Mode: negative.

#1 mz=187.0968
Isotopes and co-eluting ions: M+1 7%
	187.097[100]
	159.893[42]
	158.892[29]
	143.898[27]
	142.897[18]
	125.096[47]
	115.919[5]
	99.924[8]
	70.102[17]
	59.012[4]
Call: Likely inorganic or metal-containing ion. A better scan would help confirm this. It comes off at 37.7 min. Energy setting: 21.5.

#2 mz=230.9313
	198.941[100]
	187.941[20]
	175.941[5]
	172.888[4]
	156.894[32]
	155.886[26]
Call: Likely inorganic or metal-containing ion. It comes off at 37.7 min. Energy setting: 21.5.

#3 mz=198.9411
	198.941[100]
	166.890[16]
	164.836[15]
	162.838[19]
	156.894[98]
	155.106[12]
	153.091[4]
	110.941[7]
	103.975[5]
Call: Likely inorganic or metal-containing ion. It comes off at 37.7 min. Energy setting: 21.5.

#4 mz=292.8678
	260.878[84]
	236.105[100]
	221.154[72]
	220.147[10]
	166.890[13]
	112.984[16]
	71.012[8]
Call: Likely inorganic or metal-containing ion. A better scan would help confirm this. The spectrum may be mixed. It comes off at 37.8 min. Energy setting: 21.5.

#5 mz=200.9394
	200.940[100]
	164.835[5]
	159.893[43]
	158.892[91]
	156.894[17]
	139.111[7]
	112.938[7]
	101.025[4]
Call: Likely inorganic or metal-containing ion. The spectrum may be mixed. It comes off at 37.8 min. Energy setting: 21.5.

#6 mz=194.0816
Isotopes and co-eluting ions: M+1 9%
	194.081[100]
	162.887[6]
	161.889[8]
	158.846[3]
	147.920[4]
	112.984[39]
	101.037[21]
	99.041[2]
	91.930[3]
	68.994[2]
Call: Likely inorganic or metal-containing ion. A better scan would help confirm this. It comes off at 37.8 min. Energy setting: 21.5.

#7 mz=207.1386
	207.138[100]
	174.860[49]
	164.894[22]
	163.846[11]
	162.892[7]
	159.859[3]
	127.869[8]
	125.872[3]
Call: Likely inorganic or metal-containing ion. The spectrum may be mixed. It comes off at 37.8 min. Energy setting: 21.5.

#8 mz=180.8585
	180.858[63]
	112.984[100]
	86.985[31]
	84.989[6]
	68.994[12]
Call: Likely inorganic or metal-containing ion. The spectrum may be mixed. It comes off at 37.8 min. Energy setting: 21.5.

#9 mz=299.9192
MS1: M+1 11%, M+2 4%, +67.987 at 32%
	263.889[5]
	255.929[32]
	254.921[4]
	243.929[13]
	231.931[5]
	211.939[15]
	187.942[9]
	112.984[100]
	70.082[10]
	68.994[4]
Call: Likely inorganic or metal-containing ion. It comes off at 37.8 min. Energy setting: 21.5.

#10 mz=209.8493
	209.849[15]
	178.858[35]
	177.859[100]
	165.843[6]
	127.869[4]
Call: Likely inorganic or metal-containing ion. It comes off at 37.8 min. Energy setting: 21.5.

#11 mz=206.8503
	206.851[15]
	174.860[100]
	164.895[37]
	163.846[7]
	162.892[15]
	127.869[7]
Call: Likely inorganic or metal-containing ion. The spectrum may be mixed. It comes off at 37.8 min. Energy setting: 21.5.

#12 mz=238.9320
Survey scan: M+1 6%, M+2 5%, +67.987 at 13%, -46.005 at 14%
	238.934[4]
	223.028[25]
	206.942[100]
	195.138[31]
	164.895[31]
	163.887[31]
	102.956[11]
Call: Likely inorganic or metal-containing ion. It comes off at 37.8 min. Energy setting: 21.5.

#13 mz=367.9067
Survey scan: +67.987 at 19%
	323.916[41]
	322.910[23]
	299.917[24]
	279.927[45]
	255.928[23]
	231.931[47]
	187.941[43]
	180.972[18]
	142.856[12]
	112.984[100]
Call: Likely inorganic or metal-containing ion. It comes off at 37.8 min. Energy setting: 21.5.

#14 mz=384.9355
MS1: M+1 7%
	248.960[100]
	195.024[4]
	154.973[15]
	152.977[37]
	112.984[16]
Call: Likely inorganic or metal-containing ion. It comes off at 37.8 min. Energy setting: 21.5.

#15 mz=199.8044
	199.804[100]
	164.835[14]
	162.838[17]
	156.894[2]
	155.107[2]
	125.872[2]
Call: Likely inorganic or metal-containing ion. A better scan would help confirm this. It comes off at 37.8 min. Energy setting: 21.5.

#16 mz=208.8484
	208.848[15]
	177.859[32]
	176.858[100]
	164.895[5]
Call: Likely inorganic or metal-containing ion. It comes off at 37.9 min. Energy setting: 21.5.

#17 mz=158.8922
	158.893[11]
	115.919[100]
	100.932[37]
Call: Likely inorganic or metal-containing ion. The spectrum may be mixed. It comes off at 37.9 min. Energy setting: 21.5.

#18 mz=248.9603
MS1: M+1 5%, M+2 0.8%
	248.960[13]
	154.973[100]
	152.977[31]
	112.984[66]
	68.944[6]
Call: Likely inorganic or metal-containing ion. It comes off at 37.9 min. Energy setting: 21.5.

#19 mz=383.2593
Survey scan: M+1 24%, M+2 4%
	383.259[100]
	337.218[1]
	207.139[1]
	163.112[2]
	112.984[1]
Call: Ion C25H35O3-, likely [M-H]- of C25H36O3; structure open. It comes off at 37.9 min. Energy setting: 21.5.

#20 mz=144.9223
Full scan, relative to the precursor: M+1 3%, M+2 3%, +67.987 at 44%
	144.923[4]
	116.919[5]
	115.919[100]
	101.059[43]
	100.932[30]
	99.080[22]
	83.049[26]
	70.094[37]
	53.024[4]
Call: Likely inorganic or metal-containing ion. It comes off at 37.9 min. Energy setting: 21.5.

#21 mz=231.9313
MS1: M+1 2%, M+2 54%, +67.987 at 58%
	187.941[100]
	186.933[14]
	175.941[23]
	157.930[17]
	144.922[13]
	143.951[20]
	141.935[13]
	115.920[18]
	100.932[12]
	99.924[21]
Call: Likely inorganic or metal-containing ion. It comes off at 37.9 min. Energy setting: 21.5.

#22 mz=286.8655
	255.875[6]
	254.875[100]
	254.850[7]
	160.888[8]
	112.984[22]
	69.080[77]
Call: Likely inorganic or metal-containing ion. It comes off at 37.9 min. Energy setting: 21.5.

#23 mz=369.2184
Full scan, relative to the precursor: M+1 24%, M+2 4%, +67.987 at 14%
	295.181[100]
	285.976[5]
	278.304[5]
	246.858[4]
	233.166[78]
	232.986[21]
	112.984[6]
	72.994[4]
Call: Candidate ion formulas, none certain: C22H29N2O3- (score 0.85, explains 54%). If right, neutral C22H30N2O3, [M-H]-. If C22H29N2O3-: fragments: 295.181 C19H23N2O-, 233.166 C14H21N2O-. It comes off at 37.9 min. Energy setting: 21.5.

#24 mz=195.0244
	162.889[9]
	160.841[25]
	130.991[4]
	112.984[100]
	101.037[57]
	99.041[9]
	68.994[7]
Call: Likely inorganic or metal-containing ion. It comes off at 37.9 min. Energy setting: 21.5.

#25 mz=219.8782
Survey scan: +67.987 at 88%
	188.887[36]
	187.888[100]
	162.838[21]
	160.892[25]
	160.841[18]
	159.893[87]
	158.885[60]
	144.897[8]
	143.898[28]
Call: Likely inorganic or metal-containing ion. It comes off at 37.9 min. Energy setting: 21.5.

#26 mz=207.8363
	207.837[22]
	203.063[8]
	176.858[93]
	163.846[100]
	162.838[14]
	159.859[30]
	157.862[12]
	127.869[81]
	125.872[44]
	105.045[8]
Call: Likely inorganic or metal-containing ion. The spectrum may be mixed. It comes off at 37.9 min. Energy setting: 21.5.

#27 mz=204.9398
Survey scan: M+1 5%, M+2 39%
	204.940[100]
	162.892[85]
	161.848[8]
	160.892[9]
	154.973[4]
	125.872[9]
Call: Likely inorganic or metal-containing ion. It comes off at 38.0 min. Energy setting: 21.5.

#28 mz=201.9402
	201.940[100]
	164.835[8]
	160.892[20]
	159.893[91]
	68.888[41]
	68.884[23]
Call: Likely inorganic or metal-containing ion. It comes off at 38.0 min. Energy setting: 21.5.

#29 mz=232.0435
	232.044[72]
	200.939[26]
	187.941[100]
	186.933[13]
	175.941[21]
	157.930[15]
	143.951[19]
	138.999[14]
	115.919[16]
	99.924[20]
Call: Likely inorganic or metal-containing ion. The spectrum may be mixed. It comes off at 38.0 min. Energy setting: 21.5.

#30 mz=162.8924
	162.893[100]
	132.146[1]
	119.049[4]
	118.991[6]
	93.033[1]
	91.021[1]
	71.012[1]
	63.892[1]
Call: Likely inorganic or metal-containing ion. A better scan would help confirm this. It comes off at 38.0 min. Energy setting: 21.5.

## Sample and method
Source: Solanum lycopersicum
MS platform: Thermo Q Exactive Plus Orbitrap
Material: roots
Method: C30 reversed phase, negative mode
Treatment: hypoxia (48 h waterlogging)
Strain: Moneymaker
Extract: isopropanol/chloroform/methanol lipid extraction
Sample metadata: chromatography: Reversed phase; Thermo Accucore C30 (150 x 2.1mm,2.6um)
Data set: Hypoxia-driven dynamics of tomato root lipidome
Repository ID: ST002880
